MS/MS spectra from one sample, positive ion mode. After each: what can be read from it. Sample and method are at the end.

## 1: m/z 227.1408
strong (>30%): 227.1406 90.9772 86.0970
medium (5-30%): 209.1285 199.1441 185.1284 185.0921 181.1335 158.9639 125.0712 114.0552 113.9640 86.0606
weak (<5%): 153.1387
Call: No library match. No formula scored well. Fragments with one fitting formula: 114.0552 C5H8NO2+, 86.0970 C5H12N+, 86.0606 C4H8NO+. Commonly read as 86.0970 (leucine or isoleucine immonium), though other structures fit. tR 106 s.

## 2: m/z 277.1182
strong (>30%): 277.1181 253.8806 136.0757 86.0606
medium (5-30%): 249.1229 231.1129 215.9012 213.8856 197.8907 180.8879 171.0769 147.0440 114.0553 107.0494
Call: [M+H]+ of C14H16N2O4; a weak lead is cyclo(3-Hydroxy-Pro-Tyr), O=C1NC(Cc2ccc(O)cc2)C(=O)N2CC(O)CC12 or something close to it. Likely class: Carboxylic acids and derivatives. tR 119 s.
Candidates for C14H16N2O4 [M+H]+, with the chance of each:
  cyclo(3-Hydroxy-Pro-Tyr), O=C1NC(Cc2ccc(O)cc2)C(=O)N2CC(O)CC12 (63%)
  something else (37%)

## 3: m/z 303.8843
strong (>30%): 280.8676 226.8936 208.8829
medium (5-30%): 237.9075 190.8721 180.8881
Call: Likely inorganic or metal-containing ion. tR 120 s.

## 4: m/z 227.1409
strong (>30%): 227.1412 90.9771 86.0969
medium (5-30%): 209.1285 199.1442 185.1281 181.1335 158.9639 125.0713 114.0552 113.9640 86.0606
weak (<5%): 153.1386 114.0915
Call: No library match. No formula scored well. Fragments with one fitting formula: 114.0552 C5H8NO2+, 86.0969 C5H12N+, 86.0606 C4H8NO+. Commonly read as 86.0969 (leucine or isoleucine immonium), though other structures fit. tR 132 s.

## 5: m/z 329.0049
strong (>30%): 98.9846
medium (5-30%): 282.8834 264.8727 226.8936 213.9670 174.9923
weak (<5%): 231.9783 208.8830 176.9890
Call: Likely inorganic or metal-containing ion. This scan alone may not settle the call. tR 122 s.

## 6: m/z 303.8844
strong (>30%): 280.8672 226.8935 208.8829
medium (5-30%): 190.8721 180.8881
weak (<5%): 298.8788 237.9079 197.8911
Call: Likely inorganic or metal-containing ion. tR 110 s.

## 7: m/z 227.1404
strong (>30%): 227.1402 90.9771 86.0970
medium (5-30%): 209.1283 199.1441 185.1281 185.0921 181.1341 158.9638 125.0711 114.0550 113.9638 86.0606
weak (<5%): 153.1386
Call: Ion C11H19N2O3+, likely [M+H]+ of C11H18N2O3; structure open. tR 112 s.

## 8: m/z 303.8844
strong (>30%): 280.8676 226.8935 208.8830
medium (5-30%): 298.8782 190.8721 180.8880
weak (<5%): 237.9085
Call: Likely inorganic or metal-containing ion. tR 95 s.

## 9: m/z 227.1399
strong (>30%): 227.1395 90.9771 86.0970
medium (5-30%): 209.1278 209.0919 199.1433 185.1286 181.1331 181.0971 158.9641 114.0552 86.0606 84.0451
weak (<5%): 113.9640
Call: Ion C11H19N2O3+, likely [M+H]+ of C11H18N2O3; structure open. tR 86 s.

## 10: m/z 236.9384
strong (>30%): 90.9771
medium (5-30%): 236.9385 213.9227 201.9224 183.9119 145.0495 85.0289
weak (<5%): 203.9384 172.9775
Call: Likely inorganic or metal-containing ion. tR 122 s.

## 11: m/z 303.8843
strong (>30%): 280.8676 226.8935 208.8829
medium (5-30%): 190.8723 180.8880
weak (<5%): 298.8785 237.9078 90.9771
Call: Likely inorganic or metal-containing ion. tR 105 s.

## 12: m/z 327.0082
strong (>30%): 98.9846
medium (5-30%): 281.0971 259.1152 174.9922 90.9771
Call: Ion formula probably C9H19Cl3O4P+. tR 133 s.

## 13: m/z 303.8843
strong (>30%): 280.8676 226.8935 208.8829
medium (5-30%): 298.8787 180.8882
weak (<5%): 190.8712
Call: Likely inorganic or metal-containing ion. tR 115 s.

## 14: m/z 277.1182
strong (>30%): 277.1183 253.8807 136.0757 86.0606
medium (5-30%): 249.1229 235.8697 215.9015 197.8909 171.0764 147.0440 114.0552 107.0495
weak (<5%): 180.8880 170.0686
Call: [M+H]+ of C14H16N2O4; a weak lead is cyclo(3-Hydroxy-Pro-Tyr), O=C1NC(Cc2ccc(O)cc2)C(=O)N2CC(O)CC12 or something close to it. Likely class: Carboxylic acids and derivatives. tR 124 s.
Candidates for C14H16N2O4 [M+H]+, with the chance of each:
  cyclo(3-Hydroxy-Pro-Tyr), O=C1NC(Cc2ccc(O)cc2)C(=O)N2CC(O)CC12 (63%)
  something else (37%)

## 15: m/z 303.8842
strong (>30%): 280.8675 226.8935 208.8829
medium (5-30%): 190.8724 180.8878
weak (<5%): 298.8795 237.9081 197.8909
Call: Likely inorganic or metal-containing ion. tR 130 s.

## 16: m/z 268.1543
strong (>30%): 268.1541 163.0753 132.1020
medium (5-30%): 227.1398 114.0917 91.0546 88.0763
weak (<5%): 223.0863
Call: Tentatively 2-[bis(2-hydroxyethyl)amino]ethyl 2-phenylacetate, O=C(Cc1ccccc1)OCCN(CCO)CCO (C14H21NO4, [M+H]+). Likely class: Benzene and substituted derivatives. tR 111 s.
Candidates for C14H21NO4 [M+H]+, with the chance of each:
  2-[bis(2-hydroxyethyl)amino]ethyl 2-phenylacetate, O=C(Cc1ccccc1)OCCN(CCO)CCO (70%)
  something else (30%)

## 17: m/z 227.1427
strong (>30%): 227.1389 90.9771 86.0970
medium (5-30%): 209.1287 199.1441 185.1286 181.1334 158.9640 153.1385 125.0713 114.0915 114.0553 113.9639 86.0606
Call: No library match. No formula scored well. tR 127 s.

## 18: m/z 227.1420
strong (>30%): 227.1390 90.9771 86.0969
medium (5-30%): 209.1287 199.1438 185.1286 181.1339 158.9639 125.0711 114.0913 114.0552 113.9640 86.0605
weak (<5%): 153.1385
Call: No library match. No formula scored well. tR 122 s.

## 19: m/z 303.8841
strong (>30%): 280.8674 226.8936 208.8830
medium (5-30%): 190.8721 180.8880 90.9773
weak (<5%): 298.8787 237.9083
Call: Likely inorganic or metal-containing ion. tR 125 s.

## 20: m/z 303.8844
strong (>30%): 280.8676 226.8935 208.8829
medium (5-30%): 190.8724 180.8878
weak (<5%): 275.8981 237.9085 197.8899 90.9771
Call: Likely inorganic or metal-containing ion. tR 135 s.

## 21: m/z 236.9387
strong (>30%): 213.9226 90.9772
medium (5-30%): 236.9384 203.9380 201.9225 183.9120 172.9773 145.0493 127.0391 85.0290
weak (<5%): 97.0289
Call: Likely inorganic or metal-containing ion. tR 129 s.

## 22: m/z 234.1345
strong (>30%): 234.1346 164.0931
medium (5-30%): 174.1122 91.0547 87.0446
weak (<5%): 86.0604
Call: Ion formula C10H20NO5+; adduct and structure open. This scan alone may not settle the call. tR 134 s.

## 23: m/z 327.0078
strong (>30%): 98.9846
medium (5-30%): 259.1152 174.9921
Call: Ion formula probably C9H19Cl3O4P+. tR 122 s.

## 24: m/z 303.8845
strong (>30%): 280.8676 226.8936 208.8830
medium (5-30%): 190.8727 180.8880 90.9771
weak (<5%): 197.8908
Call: Likely inorganic or metal-containing ion. tR 100 s.

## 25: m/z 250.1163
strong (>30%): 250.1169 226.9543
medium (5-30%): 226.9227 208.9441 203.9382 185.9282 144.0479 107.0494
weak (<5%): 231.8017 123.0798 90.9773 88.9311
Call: Ion formula C10H17N3NaO3+; adduct and structure open. This ion alone may not settle the call. tR 96 s.

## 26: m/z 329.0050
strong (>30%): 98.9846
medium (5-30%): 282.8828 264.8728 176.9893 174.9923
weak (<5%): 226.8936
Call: Likely inorganic or metal-containing ion. tR 91 s.

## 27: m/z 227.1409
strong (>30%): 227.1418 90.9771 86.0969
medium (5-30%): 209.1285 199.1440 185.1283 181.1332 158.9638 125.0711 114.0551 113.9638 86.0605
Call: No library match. No formula scored well. Fragments with one fitting formula: 114.0551 C5H8NO2+, 86.0969 C5H12N+, 86.0605 C4H8NO+. Commonly read as 86.0969 (leucine or isoleucine immonium), though other structures fit. tR 117 s.

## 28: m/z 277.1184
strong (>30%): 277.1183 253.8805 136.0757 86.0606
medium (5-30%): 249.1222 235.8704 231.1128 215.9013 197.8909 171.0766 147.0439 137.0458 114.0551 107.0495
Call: [M+H]+ of C14H16N2O4; a weak lead is cyclo(3-Hydroxy-Pro-Tyr), O=C1NC(Cc2ccc(O)cc2)C(=O)N2CC(O)CC12 or something close to it. Likely class: Carboxylic acids and derivatives. tR 114 s.
Candidates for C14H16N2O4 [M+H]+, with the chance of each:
  cyclo(3-Hydroxy-Pro-Tyr), O=C1NC(Cc2ccc(O)cc2)C(=O)N2CC(O)CC12 (63%)
  something else (37%)

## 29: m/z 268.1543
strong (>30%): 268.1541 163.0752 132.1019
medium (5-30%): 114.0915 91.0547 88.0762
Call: Tentatively 2-[bis(2-hydroxyethyl)amino]ethyl 2-phenylacetate, O=C(Cc1ccccc1)OCCN(CCO)CCO (C14H21NO4, [M+H]+). Likely class: Benzene and substituted derivatives. tR 121 s.
Candidates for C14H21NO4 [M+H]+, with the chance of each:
  2-[bis(2-hydroxyethyl)amino]ethyl 2-phenylacetate, O=C(Cc1ccccc1)OCCN(CCO)CCO (70%)
  something else (30%)

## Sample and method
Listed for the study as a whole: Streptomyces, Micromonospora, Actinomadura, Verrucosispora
MS platform: Q Exactive
Preparation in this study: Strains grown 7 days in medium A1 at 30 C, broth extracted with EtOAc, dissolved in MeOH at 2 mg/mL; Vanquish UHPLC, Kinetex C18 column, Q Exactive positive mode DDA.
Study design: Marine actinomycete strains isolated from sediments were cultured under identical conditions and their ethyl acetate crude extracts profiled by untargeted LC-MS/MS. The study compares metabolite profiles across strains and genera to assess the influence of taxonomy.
Material: bacterial culture crude extract
Method: Q Exactive, C18, positive mode
Time: 7 days
Strain: PTE-030
Extract: ethyl acetate
Medium: medium A1
Title: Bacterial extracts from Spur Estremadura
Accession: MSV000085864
